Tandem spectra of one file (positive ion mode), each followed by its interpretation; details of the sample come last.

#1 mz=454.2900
ms2 = [(57.0341, 9, "C3H5O+"), (57.0704, 18, "C4H9+"), (62.0606, 25, "C2H8NO+"), (67.0547, 12, "C5H7+"), (69.0703, 18, "C5H9+"), (71.0859, 22, "C5H11+"), (79.0545, 8, "C6H7+"), (81.0701, 28, "C6H9+"), (83.0857, 18, "C6H11+"), (85.0286, 12, "C4H5O2+"), (85.1014, 13, "C6H13+"), (87.0443, 9, "C4H7O2+"), (89.0599, 14, "C4H9O2+"), (93.0702, 17, "C7H9+"), (95.0857, 33, "C7H11+"), (97.1013, 12, "C7H13+"), (105.0700, 8, "C8H9+"), (107.0857, 21, "C8H11+"), (109.1014, 23, "C8H13+"), (111.0804, 8, "C7H11O+"), (119.0855, 11, "C9H11+"), (121.1014, 16), (123.0812, 9, "C8H11O+"), (123.1166, 15, "C9H15+"), (125.0964, 13, "C8H13O+"), (133.1013, 11, "C10H13+"), (135.1169, 10, "C10H15+"), (137.1326, 7, "C10H17+"), (145.1013, 8, "C11H13+"), (147.1169, 8, "C11H15+"), (149.1325, 9, "C11H17+"), (161.1326, 8, "C12H17+"), (199.1692, 8, "C12H23O2+"), (282.2779, 13, "C18H36NO+ (loss of C3H9O6P)"), (313.2733, 100, "C19H37O3+ (loss of C2H8NO4P)"), (314.2777, 7)]
Identity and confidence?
Best ion formula, uncertain: C21H45NO7P+. A better scan would help confirm this. Elutes at 307 s.

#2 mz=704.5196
ms2 = [(57.0704, 21, "C4H9+"), (69.0703, 2), (71.0859, 23, "C5H11+"), (73.0651, 10, "C4H9O+"), (81.0701, 3), (83.0858, 6, "C6H11+"), (85.1014, 23, "C6H13+"), (87.0442, 12, "C4H7O2+"), (89.0599, 100, "C4H9O2+"), (95.0856, 3), (97.1012, 5, "C7H13+"), (99.1171, 3), (107.0705, 2), (107.0858, 3), (109.1012, 3), (117.0911, 10, "C6H13O2+"), (125.0962, 5, "C8H13O+"), (131.0706, 3), (133.0860, 46, "C6H13O3+"), (141.1638, 3), (175.0965, 2), (177.1124, 15, "C8H17O4+"), (184.0735, 12, "C9H12O4+•"), (185.1900, 3), (189.1122, 4), (213.1116, 2), (221.1387, 2), (227.1281, 5, "C12H19O4+"), (229.2163, 5, "C14H29O2+"), (273.2432, 4, "C16H33O3+"), (447.3468, 4)]
Best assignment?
[M+NH4]+ of C34H70O13; a weak lead is CCCCCCCCCCOCCOCCOCCOCCOCCOCCOCCOCCOCCOCCOCCOCCO or something close to it. Class: Organooxygen compounds. Elutes at 309 s.
Ranked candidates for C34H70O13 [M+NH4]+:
CCCCCCCCCCOCCOCCOCCOCCOCCOCCOCCOCCOCCOCCOCCOCCO (56%)
not listed (44%)

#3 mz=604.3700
ms2 = [(55.0547, 9, "C4H7+"), (67.0546, 11, "C5H7+"), (69.0701, 5, "C5H9+"), (71.0860, 6, "C5H11+"), (79.0546, 5, "C6H7+"), (81.0702, 12, "C6H9+"), (83.0857, 12, "C6H11+"), (93.0701, 11, "C7H9+"), (95.0855, 14, "C7H11+"), (97.1013, 25, "C7H13+"), (99.0807, 5, "C6H11O+"), (107.0857, 15, "C8H11+"), (109.1013, 21, "C8H13+"), (119.0855, 5, "C9H11+"), (121.1012, 8), (125.0962, 45, "C8H13O+"), (133.1012, 10, "C10H13+"), (135.0807, 5, "C9H11O+"), (135.1170, 8, "C10H15+"), (137.0966, 7, "C9H13O+"), (145.1013, 4, "C11H13+"), (151.1119, 6, "C10H15O+"), (153.0909, 6, "C9H13O2+"), (155.1067, 9, "C9H15O2+"), (163.1120, 10, "C11H15O+"), (171.1018, 7, "C9H15O3+"), (173.1174, 4, "C9H17O3+"), (189.1122, 38, "C9H17O4+"), (227.1281, 100, "C12H19O4+"), (228.1312, 5), (245.1383, 31, "C12H21O5+"), (253.1433, 11, "C14H21O4+"), (325.2006, 9, "C18H29O5+"), (343.2109, 4, "C18H31O6+"), (399.2380, 10, "C21H35O7+"), (569.3317, 15, "C30H49O10+ (loss of H2O + NH3)")]
Identity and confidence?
Best ion formula, uncertain: C30H54NO11+. Elutes at 310 s.

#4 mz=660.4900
ms2 = [(55.0548, 2), (57.0704, 20, "C4H9+"), (69.0703, 3), (71.0859, 24, "C5H11+"), (73.0651, 9, "C4H9O+"), (81.0701, 3), (83.0857, 5, "C6H11+"), (85.1014, 25, "C6H13+"), (87.0442, 9, "C4H7O2+"), (89.0598, 100, "C4H9O2+"), (93.0701, 2), (95.0856, 5, "C7H11+"), (97.1013, 2), (99.1169, 3), (107.0705, 3), (107.0856, 4), (109.1012, 4), (117.0911, 8, "C6H13O2+"), (119.0859, 2), (121.1011, 3), (125.0965, 2), (131.0705, 2), (133.0860, 48, "C6H13O3+"), (135.1170, 2), (137.1326, 3), (141.1640, 3), (177.1124, 14, "C8H17O4+"), (185.1903, 3), (221.1382, 3), (229.2163, 6, "C14H29O2+"), (241.1591, 2), (273.2426, 3), (447.3478, 4)]
Best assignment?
[M+NH4]+ of C32H66O12; a weak lead is CCCCCCCCCCOCCOCCOCCOCCOCCOCCOCCOCCOCCOCCOCCO or something close to it. Class: Organooxygen compounds. Elutes at 310 s.
Ranked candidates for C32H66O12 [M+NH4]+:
CCCCCCCCCCOCCOCCOCCOCCOCCOCCOCCOCCOCCOCCOCCO (60%)
not listed (40%)

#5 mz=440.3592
ms2 = [(57.0704, 18, "C4H9+"), (71.0858, 24, "C5H11+"), (73.0651, 6, "C4H9O+"), (83.0857, 4), (85.1013, 27, "C6H13+"), (87.0441, 3), (89.0597, 100, "C4H9O2+"), (99.1168, 2), (117.0910, 3), (133.0859, 42, "C6H13O3+"), (141.1637, 2), (177.1121, 11, "C8H17O4+"), (185.1900, 2), (229.2162, 6, "C14H29O2+"), (273.2421, 2), (283.1747, 7, "C12H27O7+ (loss of C10H23N)"), (423.3317, 10, "C22H47O7+ (loss of NH3)")]
What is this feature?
[M+NH4]+ of C22H46O7; a weak lead is CCCCCCCCCCOCCOCCOCCOCCOCCOCCO or something close to it. Class: Organooxygen compounds. Elutes at 310 s.
Ranked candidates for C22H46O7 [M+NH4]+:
CCCCCCCCCCOCCOCCOCCOCCOCCOCCO (64%)
CC(C)CCCCCCCOCCOCCOCCOCCOCCOCCO (6%)
not listed (30%)

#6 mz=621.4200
ms2 = [(55.0548, 4, "C4H7+"), (57.0705, 9, "C4H9+"), (67.0546, 6, "C5H7+"), (69.0703, 5, "C5H9+"), (71.0495, 4, "C4H7O+"), (71.0859, 5, "C5H11+"), (81.0700, 13, "C6H9+"), (83.0858, 8, "C6H11+"), (85.1016, 4, "C6H13+"), (93.0701, 5, "C7H9+"), (95.0490, 2), (95.0856, 12, "C7H11+"), (97.1012, 9, "C7H13+"), (105.0702, 5, "C8H9+"), (107.0857, 9, "C8H11+"), (109.0651, 2), (109.1012, 10, "C8H13+"), (119.0857, 4, "C9H11+"), (121.1013, 4), (123.1170, 5, "C9H15+"), (125.0963, 10, "C8H13O+"), (133.1014, 5, "C10H13+"), (135.1167, 4, "C10H15+"), (149.0963, 4, "C10H13O+"), (161.1333, 4, "C12H17+"), (184.0732, 7, "C9H12O4+•"), (189.1128, 3, "C9H17O4+"), (227.1285, 6, "C12H19O4+"), (242.2845, 16), (243.2885, 4), (423.3275, 4), (441.3395, 5), (459.3470, 2), (480.4779, 62), (481.4803, 3), (621.4196, 100, "C30H62NaO11+ (precursor)")]
What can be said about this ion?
Likely formula C30H62O11 ([M+Na]+, ion C30H62NaO11+). Another ion of the same compound would help confirm this. Elutes at 310 s.

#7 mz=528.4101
ms2 = [(57.0704, 19, "C4H9+"), (71.0859, 24, "C5H11+"), (73.0651, 7, "C4H9O+"), (83.0858, 3), (85.1014, 26, "C6H13+"), (87.0442, 4, "C4H7O2+"), (89.0599, 100, "C4H9O2+"), (99.1169, 3), (117.0911, 6, "C6H13O2+"), (133.0860, 46, "C6H13O3+"), (141.1638, 4), (177.1123, 15, "C8H17O4+"), (185.1901, 3), (221.1387, 2), (229.2166, 7, "C14H29O2+"), (273.2423, 4, "C16H33O3+"), (371.2283, 3), (511.3843, 5, "C26H55O9+ (loss of NH3)")]
Identity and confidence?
Likely CCCCCCCCCCOCCOCCOCCOCCOCCOCCOCCOCCO or a close isomer (C26H54O9, [M+NH4]+). Class: Organooxygen compounds. Elutes at 311 s.
Ranked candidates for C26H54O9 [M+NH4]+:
CCCCCCCCCCOCCOCCOCCOCCOCCOCCOCCOCCO (71%)
not listed (29%)

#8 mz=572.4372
ms2 = [(57.0704, 19, "C4H9+"), (71.0859, 23, "C5H11+"), (73.0651, 7, "C4H9O+"), (83.0857, 4), (85.1014, 25, "C6H13+"), (87.0442, 6, "C4H7O2+"), (89.0598, 100, "C4H9O2+"), (97.1012, 2), (99.1169, 4), (117.0911, 7, "C6H13O2+"), (133.0860, 48, "C6H13O3+"), (141.1638, 4, "C10H21+"), (177.1124, 14, "C8H17O4+"), (184.0733, 2), (185.1901, 3), (221.1387, 3), (229.2164, 7, "C14H29O2+"), (273.2425, 4), (415.2538, 2), (555.4115, 3)]
Identity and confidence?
[M+NH4]+ of C28H58O10; a weak lead is CCCCCCCCCCOCCOCCOCCOCCOCCOCCOCCOCCOCCO or something close to it. Class: Organooxygen compounds. Elutes at 311 s.
Ranked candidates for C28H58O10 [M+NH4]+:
CCCCCCCCCCOCCOCCOCCOCCOCCOCCOCCOCCOCCO (54%)
CC(C)CCCCCCCOCCOCCOCCOCCOCCOCCOCCOCCOCCO (4%)
not listed (42%)

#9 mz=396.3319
ms2 = [(57.0704, 18, "C4H9+"), (71.0859, 23, "C5H11+"), (73.0651, 5, "C4H9O+"), (83.0858, 3), (85.1014, 26, "C6H13+"), (89.0598, 100, "C4H9O2+"), (99.1169, 3), (117.0910, 2), (133.0860, 47, "C6H13O3+"), (141.1638, 3), (151.0967, 3), (177.1123, 8, "C8H17O4+"), (185.1901, 3), (195.1227, 2), (229.2165, 5), (239.1491, 13, "C10H23O6+ (loss of C10H23N)"), (273.2425, 2), (379.3058, 21, "C20H43O6+ (loss of NH3)")]
Identity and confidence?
[M+NH4]+ of C20H42O6; a weak lead is 2-[2-[2-[2-(2-decoxyethoxy)ethoxy]ethoxy]ethoxy]ethanol, CCCCCCCCCCOCCOCCOCCOCCOCCO or something close to it. Elutes at 311 s.
Ranked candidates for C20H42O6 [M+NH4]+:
2-[2-[2-[2-(2-decoxyethoxy)ethoxy]ethoxy]ethoxy]ethanol, CCCCCCCCCCOCCOCCOCCOCCOCCO (53%)
CCCCC(C)CCCCOCCOCCOCCOCCOCCO (6%)
CCCCCCC(C)CCOCCOCCOCCOCCOCCO (5%)
CC(C)CCCCCCCOCCOCCOCCOCCOCCO (4%)
CCCCCC(C)CCCOCCOCCOCCOCCOCCO (4%)
not listed (28%)

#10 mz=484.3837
ms2 = [(57.0704, 21, "C4H9+"), (71.0859, 25, "C5H11+"), (73.0651, 5, "C4H9O+"), (83.0857, 3), (85.1014, 26, "C6H13+"), (87.0442, 4), (89.0599, 100, "C4H9O2+"), (99.1170, 4), (117.0911, 5, "C6H13O2+"), (133.0860, 49, "C6H13O3+"), (141.1639, 4), (177.1123, 14, "C8H17O4+"), (185.1900, 4), (221.1385, 2), (229.2165, 7, "C14H29O2+"), (273.2422, 4), (327.2014, 6, "C14H31O8+ (loss of C10H23N)"), (467.3582, 9, "C24H51O8+ (loss of NH3)")]
Which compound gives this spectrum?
[M+NH4]+ of C24H50O8; a weak lead is CCCCCCCCCCOCCOCCOCCOCCOCCOCCOCCO or something close to it. Class: Organooxygen compounds. Elutes at 311 s.
Ranked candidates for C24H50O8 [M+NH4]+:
CCCCCCCCCCOCCOCCOCCOCCOCCOCCOCCO (68%)
not listed (32%)

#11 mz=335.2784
ms2 = [(57.0704, 23, "C4H9+"), (71.0859, 26, "C5H11+"), (73.0651, 4), (83.0857, 3), (85.1014, 26, "C6H13+"), (89.0598, 100), (107.0704, 5, "C4H11O3+"), (133.0860, 29), (151.0966, 4, "C6H15O4+ (loss of C12H24O)"), (177.1123, 5), (195.1228, 14, "C8H19O5+ (loss of C10H20)"), (335.2790, 5, "C18H39O5+ (precursor)")]
Annotation?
[M+H]+ of C18H38O5; a weak lead is 2-[2-[2-(2-decoxyethoxy)ethoxy]ethoxy]ethanol, CCCCCCCCCCOCCOCCOCCOCCO or something close to it. Class: Organooxygen compounds. Elutes at 311 s.
Ranked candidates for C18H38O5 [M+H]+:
2-[2-[2-(2-decoxyethoxy)ethoxy]ethoxy]ethanol, CCCCCCCCCCOCCOCCOCCOCCO (70%)
not listed (30%)

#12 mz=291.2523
ms2 = [(57.0704, 27, "C4H9+"), (71.0859, 29, "C5H11+"), (73.0651, 2), (83.0857, 2), (85.1014, 27, "C6H13+"), (89.0598, 100), (107.0704, 5, "C4H11O3+ (loss of C12H24O)"), (133.0860, 17), (151.0967, 23, "C6H15O4+ (loss of C10H20)")]
What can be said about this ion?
[M+H]+ of C16H34O4; a weak lead is 2-[2-(2-decoxyethoxy)ethoxy]ethanol, CCCCCCCCCCOCCOCCOCCO or something close to it. Class: Organooxygen compounds. Elutes at 311 s.
Ranked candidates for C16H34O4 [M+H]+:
2-[2-(2-decoxyethoxy)ethoxy]ethanol, CCCCCCCCCCOCCOCCOCCO (54%)
2-[2-(2-decan-2-yloxyethoxy)ethoxy]ethanol, CCCCCCCCC(C)OCCOCCOCCO (4%)
not listed (42%)

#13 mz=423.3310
ms2 = [(57.0704, 22, "C4H9+"), (71.0859, 26, "C5H11+"), (73.0651, 6, "C4H9O+"), (83.0858, 4), (85.1014, 26, "C6H13+"), (87.0442, 3), (89.0598, 100, "C4H9O2+"), (99.1169, 3), (117.0911, 3), (133.0860, 35, "C6H13O3+"), (141.1639, 2), (177.1123, 8, "C8H17O4+"), (229.2166, 2), (283.1755, 2)]
What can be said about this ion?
[M+H]+ of C22H46O7; a weak lead is CCCCCCCCCCOCCOCCOCCOCCOCCOCCO or something close to it. Class: Organooxygen compounds. Elutes at 312 s.
Ranked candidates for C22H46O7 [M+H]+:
CCCCCCCCCCOCCOCCOCCOCCOCCOCCO (60%)
not listed (40%)

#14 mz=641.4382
ms2 = [(55.0547, 13, "C4H7+"), (57.0705, 21, "C4H9+"), (67.0547, 16, "C5H7+"), (69.0704, 25, "C5H9+"), (71.0859, 15, "C5H11+"), (81.0702, 53, "C6H9+"), (83.0857, 26, "C6H11+"), (93.0700, 23, "C7H9+"), (95.0856, 85, "C7H11+"), (97.1012, 20, "C7H13+"), (105.0701, 14, "C8H9+"), (107.0857, 34, "C8H11+"), (109.1014, 44, "C8H13+"), (119.0856, 19, "C9H11+"), (121.1013, 30), (123.1169, 13, "C9H15+"), (125.0961, 20, "C8H13O+"), (133.1011, 16, "C10H13+"), (135.0809, 16, "C9H11O+"), (135.1169, 23, "C10H15+"), (137.1326, 100, "C10H17+"), (145.1014, 13, "C11H13+"), (147.1173, 14, "C11H15+"), (149.0963, 12, "C10H13O+"), (155.1432, 26, "C10H19O+"), (159.0808, 12, "C11H11O+"), (159.1169, 15, "C12H15+"), (173.0962, 16, "C12H13O+"), (183.1015, 16, "C10H15O3+"), (215.1436, 13, "C15H19O+"), (229.1591, 21, "C16H21O+"), (241.1593, 18, "C17H21O+"), (371.1631, 13), (435.3256, 28, "C30H43O2+"), (605.4229, 13, "C39H57O5+ (loss of 2 H2O)"), (623.4318, 22, "C39H59O6+ (loss of H2O)")]
Best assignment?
Best ion formula, uncertain: C39H61O7+. Another ion of the same compound would help confirm this. Elutes at 312 s.

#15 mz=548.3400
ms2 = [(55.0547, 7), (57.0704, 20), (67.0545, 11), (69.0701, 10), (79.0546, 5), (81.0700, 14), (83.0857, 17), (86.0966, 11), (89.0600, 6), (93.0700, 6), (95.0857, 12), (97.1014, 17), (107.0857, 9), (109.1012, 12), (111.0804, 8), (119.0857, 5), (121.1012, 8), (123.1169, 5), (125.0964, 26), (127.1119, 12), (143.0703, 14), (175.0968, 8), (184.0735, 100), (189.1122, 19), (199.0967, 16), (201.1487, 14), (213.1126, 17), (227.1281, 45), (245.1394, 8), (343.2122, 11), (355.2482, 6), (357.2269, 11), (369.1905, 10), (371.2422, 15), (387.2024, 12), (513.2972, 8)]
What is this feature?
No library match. Formula: undetermined. By mass alone: 125.0964 C8H13O+, 123.1169 C9H15+, 109.1012 C8H13+, 107.0857 C8H11+, 97.1014 C7H13+, 95.0857 C7H11+, 93.0700 C7H9+, 89.0600 C4H9O2+, 86.0966 C5H12N+, 83.0857 C6H11+, 81.0700 C6H9+, 79.0546 C6H7+, 69.0701 C5H9+, 67.0545 C5H7+, 57.0704 C4H9+, 55.0547 C4H7+. Elutes at 313 s.

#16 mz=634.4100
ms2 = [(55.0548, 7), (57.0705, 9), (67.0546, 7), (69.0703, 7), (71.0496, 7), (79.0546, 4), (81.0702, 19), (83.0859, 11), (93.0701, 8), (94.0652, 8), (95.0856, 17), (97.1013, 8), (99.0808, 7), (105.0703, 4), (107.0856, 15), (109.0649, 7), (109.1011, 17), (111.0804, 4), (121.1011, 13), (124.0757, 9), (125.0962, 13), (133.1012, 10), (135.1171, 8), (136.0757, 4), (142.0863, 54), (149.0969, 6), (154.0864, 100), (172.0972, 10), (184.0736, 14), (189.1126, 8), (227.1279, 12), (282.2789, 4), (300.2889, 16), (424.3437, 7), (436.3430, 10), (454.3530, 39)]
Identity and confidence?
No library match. Formula candidates: C39H56NO6+ 0.44; C32H61NO9P+ 0.13. By mass alone: 149.0969 C10H13O+, 135.1171 C10H15+, 133.1012 C10H13+, 109.1011 C8H13+, 107.0856 C8H11+, 99.0808 C6H11O+, 97.1013 C7H13+, 95.0856 C7H11+, 94.0652 C6H8N+, 93.0701 C7H9+, 83.0859 C6H11+, 81.0702 C6H9+, 71.0496 C4H7O+, 69.0703 C5H9+, 67.0546 C5H7+, 57.0705 C4H9+, 55.0548 C4H7+. Elutes at 313 s.

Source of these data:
Species: Homo sapiens
MS platform: Q Exactive
Material: vagina
Extract: ethanol-water (9:1)
Clinical group: healthy
Method: C18 positive ESI, Q Exactive
Study: Amerindians UrbanizationGradient
